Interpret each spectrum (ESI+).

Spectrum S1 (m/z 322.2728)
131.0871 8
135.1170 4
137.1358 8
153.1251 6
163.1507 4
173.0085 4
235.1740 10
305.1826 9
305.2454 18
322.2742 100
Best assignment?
Best ion formula, uncertain: C20H36NO2+. A better scan would help confirm this. Observed at 108 s.

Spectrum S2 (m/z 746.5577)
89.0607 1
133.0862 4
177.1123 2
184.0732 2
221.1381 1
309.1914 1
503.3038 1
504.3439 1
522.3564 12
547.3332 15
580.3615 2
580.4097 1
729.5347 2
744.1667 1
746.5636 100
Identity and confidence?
Precursor loses NH3 to 729.5347. By mass alone: 89.0607 C4H9O2+. Observed at 109 s.

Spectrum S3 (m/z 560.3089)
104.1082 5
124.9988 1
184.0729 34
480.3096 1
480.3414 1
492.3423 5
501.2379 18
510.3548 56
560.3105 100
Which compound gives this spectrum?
Best ion formula, uncertain: C26H52KNO7P+. A better scan would help confirm this. Observed at 111 s.

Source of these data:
Species: Mus musculus
Study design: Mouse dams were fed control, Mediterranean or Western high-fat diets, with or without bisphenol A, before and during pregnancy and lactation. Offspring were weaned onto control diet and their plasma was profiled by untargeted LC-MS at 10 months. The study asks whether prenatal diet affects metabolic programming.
Material: plasma
Time: 10 months
Treatment: maternal Western high-fat diet, no BPA
Project: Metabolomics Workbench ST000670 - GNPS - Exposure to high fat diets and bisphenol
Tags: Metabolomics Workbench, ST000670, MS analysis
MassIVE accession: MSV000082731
